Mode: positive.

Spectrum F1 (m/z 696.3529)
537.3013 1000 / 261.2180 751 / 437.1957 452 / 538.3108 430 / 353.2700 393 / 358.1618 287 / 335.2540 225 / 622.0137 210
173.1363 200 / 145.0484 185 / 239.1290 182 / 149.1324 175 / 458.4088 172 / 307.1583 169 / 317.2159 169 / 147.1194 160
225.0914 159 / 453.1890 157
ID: Fragments with one fitting formula: 149.1324 C11H17+. Eluted at 342 s.

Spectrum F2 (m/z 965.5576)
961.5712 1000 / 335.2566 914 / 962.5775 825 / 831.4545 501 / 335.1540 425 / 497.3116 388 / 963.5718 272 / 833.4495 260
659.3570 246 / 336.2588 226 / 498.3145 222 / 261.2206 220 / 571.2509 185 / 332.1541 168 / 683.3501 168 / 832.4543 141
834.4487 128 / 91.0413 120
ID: Unknown. Eluted at 804 s.

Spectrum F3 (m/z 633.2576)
299.1375 1000 "C14H21NO6+•" / 300.1462 196 "C14H22NO6+" / 427.1479 132 "C17H23N4O9+" / 205.0961 123 / 301.1134 121 / 327.1357 120 "C18H19N2O4+" / 429.1663 119 "C22H25N2O7+" / 190.0872 112 "C11H12NO2+"
428.1578 107 "C22H24N2O7+•" / 271.1135 89 / 255.1078 72 "C9H19O8+" / 256.1169 71 / 430.1667 69 "C26H24NO5+" / 286.1334 68 "C19H16N3+" / 188.0894 67 / 226.1190 66 "C10H16N3O3+"
269.1372 62 / 400.1602 61 "C18H26NO9+"
ID: Ion formula probably C33H37N4O9+. Confidence 0.66. Eluted at 284 s.

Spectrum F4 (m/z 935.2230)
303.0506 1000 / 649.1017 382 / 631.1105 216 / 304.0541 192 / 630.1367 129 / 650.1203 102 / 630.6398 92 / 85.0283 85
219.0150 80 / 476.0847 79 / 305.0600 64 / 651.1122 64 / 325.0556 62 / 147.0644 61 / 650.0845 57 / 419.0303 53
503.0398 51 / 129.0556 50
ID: Fragments with one fitting formula: 129.0556 C6H9O3+, 85.0283 C4H5O2+. Eluted at 61 s.

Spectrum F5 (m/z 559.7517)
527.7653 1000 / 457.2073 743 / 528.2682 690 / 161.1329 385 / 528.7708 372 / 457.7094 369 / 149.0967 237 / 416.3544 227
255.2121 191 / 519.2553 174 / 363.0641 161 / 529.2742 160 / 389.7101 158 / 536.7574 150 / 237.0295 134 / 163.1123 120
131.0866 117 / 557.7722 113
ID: Fragments with one fitting formula: 163.1123 C11H15O+, 161.1329 C12H17+, 149.0967 C10H13O+, 131.0866 C10H11+. Eluted at 169 s.

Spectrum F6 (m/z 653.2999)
561.2504 1000 "C34H33N4O4+ (loss of C3H8O3)" / 562.2505 314 / 621.2740 312 "C36H37N4O6+ (loss of CH4O)" / 559.2296 197 / 589.2434 146 "C35H33N4O5+ (loss of C2H8O2)" / 622.2698 143 / 619.2785 94 / 534.2374 88
560.2242 81 / 619.2458 79 / 490.1870 70 "C28H28NO7+" / 563.2572 69 / 590.2432 69 / 561.1832 65 / 622.1975 63 / 533.2617 63
503.2211 62 / 621.2057 60
ID: C37H41N4O7+; most likely C37H40N4O7 as [M+H]+. No structure assigned. Class: Tetrapyrroles and derivatives. A better scan would help confirm this. Confidence 0.88. Eluted at 705 s.
Possible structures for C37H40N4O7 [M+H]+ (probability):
  C=Cc1c2[nH]c(c1C)C=C1N=C(C(=C(O)C(=O)OC)C3=NC(=CC4=NC(=C2)C(C)=C4CC)C(C)=C3C(=O)OC)C(CCC(=O)OC)C1C, p=0.11
  C=Cc1c(C)c2cc3nc(c4c5nc(cc6[nH]c(cc1[nH]2)c(C)c6CC)C(C)=C5C(=O)OC4(OC)C(=O)OC)C(CCC(=O)OC)C3C, p=0.08
  C=CC1=C(C)C2=NC1=Cc1[nH]c(c(CC)c1C)C=C1N=C(C(C(=O)OC)=C1C)C(C(=O)OC)=C1N=C(C2=CO)C(C)C1CCC(=O)OC, p=0.07
  other, p=0.74

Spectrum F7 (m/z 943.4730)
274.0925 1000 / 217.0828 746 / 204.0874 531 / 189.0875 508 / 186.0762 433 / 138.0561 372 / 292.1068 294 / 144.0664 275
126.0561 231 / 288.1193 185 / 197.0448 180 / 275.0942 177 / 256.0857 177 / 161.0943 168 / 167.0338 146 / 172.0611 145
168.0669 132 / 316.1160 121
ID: Fragments with one fitting formula: 144.0664 C6H10NO3+. Eluted at 255 s.

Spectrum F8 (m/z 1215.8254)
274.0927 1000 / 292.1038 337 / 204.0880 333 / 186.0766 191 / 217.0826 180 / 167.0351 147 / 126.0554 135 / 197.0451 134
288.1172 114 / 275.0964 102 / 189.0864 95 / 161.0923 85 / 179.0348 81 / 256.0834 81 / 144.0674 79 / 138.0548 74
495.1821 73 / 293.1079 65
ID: Fragments with one fitting formula: 161.0923 C6H13N2O3+, 126.0554 C6H8NO2+. Eluted at 252 s.

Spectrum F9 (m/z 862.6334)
264.2694 1000 "C18H34N+" / 520.5080 295 "C34H66NO2+" / 521.5120 156 / 265.2704 146 / 282.2804 138 "C18H36NO+" / 502.4965 74 / 252.2686 47 "C17H34N+" / 283.2846 44
490.5092 43
ID: A weak lead: Hex2Cer 34:1;O2, C46H87NO13, [M+H]+. A better scan would help confirm this. Confidence 0.58. Eluted at 869 s.

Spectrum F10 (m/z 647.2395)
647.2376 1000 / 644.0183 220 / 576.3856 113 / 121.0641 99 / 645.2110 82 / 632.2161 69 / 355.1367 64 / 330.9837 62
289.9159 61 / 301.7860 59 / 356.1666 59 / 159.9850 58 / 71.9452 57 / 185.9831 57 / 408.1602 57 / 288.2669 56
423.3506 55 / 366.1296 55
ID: Ion formula probably C36H36N2NaO8+. Another ion of the same compound would help confirm this. Eluted at 190 s.

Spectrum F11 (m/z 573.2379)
347.2204 1000 "C19H32NaO4+" / 348.2193 182 / 347.1649 101 "C18H28NaO3S+" / 230.9920 97 / 341.0522 81 "C9H18NaO10S+" / 249.0065 74 "C8H9O7S+" / 475.2763 66 / 337.2131 61
123.0441 61 "C7H7O2+" / 389.2435 56 / 207.0650 55 "C11H11O4+" / 307.2190 54 / 274.1552 54 / 319.1950 51 "C16H31O4S+" / 205.1947 50 "C15H25+" / 472.3357 49
137.0582 49 "C6H10NaO2+" / 267.0353 49 "C8H11O10+"
ID: A weak lead: SQMG 16:3, C25H42O11S, [M+Na]+. Another ion of the same compound would help confirm this. Confidence 0.76. Eluted at 295 s.

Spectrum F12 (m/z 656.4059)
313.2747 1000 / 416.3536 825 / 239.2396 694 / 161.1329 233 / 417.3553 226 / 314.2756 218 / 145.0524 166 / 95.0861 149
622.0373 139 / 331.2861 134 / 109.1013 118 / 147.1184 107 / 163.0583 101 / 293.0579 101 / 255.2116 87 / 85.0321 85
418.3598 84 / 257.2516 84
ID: Fragments with one fitting formula: 161.1329 C12H17+, 109.1013 C8H13+, 95.0861 C7H11+. Eluted at 415 s.

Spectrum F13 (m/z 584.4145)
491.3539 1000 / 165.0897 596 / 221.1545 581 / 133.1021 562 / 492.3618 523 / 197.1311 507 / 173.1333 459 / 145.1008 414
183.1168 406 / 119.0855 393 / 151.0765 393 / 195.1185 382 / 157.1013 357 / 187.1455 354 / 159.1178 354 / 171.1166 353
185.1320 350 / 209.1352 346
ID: Fragments with one fitting formula: 173.1333 C13H17+, 171.1166 C13H15+, 159.1178 C12H15+, 157.1013 C12H13+, 151.0765 C9H11O2+, 145.1008 C11H13+, 133.1021 C10H13+, 119.0855 C9H11+. Eluted at 550 s.

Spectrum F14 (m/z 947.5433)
485.2640 1000 "C23H43NaO7P+" / 148.9966 362 / 486.2673 298 / 337.2744 99 "C21H37O3+" / 485.1814 75 / 213.1426 59 / 223.0356 53 "C5H13NaO6P+" / 338.2881 52
501.1923 52 / 623.4417 52 "C34H65NaO6P+" / 488.2204 49 / 810.4724 48 / 336.2725 47 / 339.1667 47 "C14H27O9+" / 311.0011 46 / 269.1993 45
367.0366 45 / 622.0215 43
ID: Ion formula probably C46H86NaO14P2+. A better scan would help confirm this. Confidence 0.81. Eluted at 473 s.

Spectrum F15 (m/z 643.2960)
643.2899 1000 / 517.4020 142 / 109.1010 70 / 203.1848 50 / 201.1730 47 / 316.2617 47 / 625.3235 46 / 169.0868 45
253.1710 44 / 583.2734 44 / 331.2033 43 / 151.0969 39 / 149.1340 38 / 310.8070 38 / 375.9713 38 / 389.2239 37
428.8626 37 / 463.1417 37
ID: Fragments with one fitting formula: 169.0868 C9H13O3+, 109.1010 C8H13+. Eluted at 817 s.

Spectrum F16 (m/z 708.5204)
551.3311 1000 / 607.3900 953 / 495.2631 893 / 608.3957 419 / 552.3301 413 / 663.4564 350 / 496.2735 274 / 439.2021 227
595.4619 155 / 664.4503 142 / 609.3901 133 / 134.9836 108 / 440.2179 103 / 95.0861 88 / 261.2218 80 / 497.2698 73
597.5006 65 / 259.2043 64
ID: Neutral losses: C2H7N to 663.4564. Fragments with one fitting formula: 95.0861 C7H11+. Eluted at 939 s.

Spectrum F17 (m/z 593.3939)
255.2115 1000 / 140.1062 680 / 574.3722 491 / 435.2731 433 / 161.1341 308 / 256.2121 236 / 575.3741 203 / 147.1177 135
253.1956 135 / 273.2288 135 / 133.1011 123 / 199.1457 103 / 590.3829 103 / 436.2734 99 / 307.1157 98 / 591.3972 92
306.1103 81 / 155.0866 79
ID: Ion formula probably C33H54NO8+. What was isolated is the M+1 isotope of that ion. Eluted at 146 s.

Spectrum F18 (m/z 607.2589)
607.2542 1000 "precursor" / 547.2322 884 "C31H32N4NaO4+ (loss of C2H4O2)" / 548.2454 673 "C33H32N4O4+•" / 475.2187 217 / 549.2404 191 / 502.2319 187 "C27H33N3NaO5+" / 503.2398 131 / 488.2145 113 "C26H31N3NaO5+"
519.2421 107 "C32H31N4O3+ (loss of CH5NaO3)" / 487.2083 100 / 534.1620 96 / 446.2034 85 / 605.3259 83 / 534.2379 75 / 477.2268 72 / 312.0203 71
548.1667 70 / 476.2157 69 "C25H31N3NaO5+"
ID: Ion formula probably C33H36N4NaO6+. Confidence 0.53. Eluted at 641 s.

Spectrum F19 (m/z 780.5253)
184.0738 1000 "C5H15NO4P+" / 259.2115 151 / 146.9810 136 "C3HNO6+•" / 307.2275 112 "C19H31O3+" / 185.0749 105 / 335.2527 90 / 333.2394 84 / 149.1324 84 "C11H17+"
437.1857 76 / 333.2148 76 / 597.4972 74 / 109.1020 71 "C8H13+" / 185.1319 71 / 151.1151 70 / 359.1679 65 / 177.1652 63 "C13H21+"
583.4206 63 / 309.2484 63
ID: Ion formula probably C43H75NO9P+. Class: Glycerophospholipids. Confidence 0.74. Eluted at 669 s.

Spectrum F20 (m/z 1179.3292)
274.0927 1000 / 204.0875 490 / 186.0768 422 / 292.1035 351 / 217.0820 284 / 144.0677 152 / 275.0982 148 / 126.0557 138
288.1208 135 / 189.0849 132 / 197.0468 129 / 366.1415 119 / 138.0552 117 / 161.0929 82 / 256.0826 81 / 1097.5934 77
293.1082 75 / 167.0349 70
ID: Fragments with one fitting formula: 138.0552 C7H8NO2+, 126.0557 C6H8NO2+. Eluted at 254 s.

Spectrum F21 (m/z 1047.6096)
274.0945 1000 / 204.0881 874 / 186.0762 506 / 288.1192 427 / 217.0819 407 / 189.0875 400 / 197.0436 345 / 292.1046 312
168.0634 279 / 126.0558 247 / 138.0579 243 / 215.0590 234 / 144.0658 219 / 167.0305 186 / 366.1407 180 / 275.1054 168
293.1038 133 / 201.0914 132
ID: Fragments with one fitting formula: 144.0658 C6H10NO3+, 126.0558 C6H8NO2+. Eluted at 248 s.

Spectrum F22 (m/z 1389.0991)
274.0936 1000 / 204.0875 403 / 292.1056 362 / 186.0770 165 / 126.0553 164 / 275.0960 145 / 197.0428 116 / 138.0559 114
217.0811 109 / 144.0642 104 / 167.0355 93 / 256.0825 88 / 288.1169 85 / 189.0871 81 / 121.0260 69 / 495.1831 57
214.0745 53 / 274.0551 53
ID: Fragments with one fitting formula: 138.0559 C7H8NO2+, 126.0553 C6H8NO2+. Eluted at 255 s.

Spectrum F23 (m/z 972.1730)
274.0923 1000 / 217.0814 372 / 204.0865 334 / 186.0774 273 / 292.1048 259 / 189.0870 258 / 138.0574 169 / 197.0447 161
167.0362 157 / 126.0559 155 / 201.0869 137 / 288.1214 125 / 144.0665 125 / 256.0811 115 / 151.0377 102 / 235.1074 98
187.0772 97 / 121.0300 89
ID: Fragments with one fitting formula: 144.0665 C6H10NO3+, 126.0559 C6H8NO2+. Eluted at 251 s.

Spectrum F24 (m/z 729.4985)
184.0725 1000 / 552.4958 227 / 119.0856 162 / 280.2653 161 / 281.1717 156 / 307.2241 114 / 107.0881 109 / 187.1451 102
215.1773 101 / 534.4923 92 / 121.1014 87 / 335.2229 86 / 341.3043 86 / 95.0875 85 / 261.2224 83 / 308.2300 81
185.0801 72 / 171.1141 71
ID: Fragments with one fitting formula: 121.1014 C9H13+, 119.0856 C9H11+. Eluted at 809 s.

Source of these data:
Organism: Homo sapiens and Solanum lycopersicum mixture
Mass spectrometer: maXis
Study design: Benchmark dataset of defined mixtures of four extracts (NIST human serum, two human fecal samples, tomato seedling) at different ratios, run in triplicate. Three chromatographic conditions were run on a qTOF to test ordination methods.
This injection: serum percent: 50; extract: 70/30 methanol/water, SPE Oasis HLB; material: mixture of human serum (NIST SRM 1950), human fecal extracts and tomato seedling extract
Data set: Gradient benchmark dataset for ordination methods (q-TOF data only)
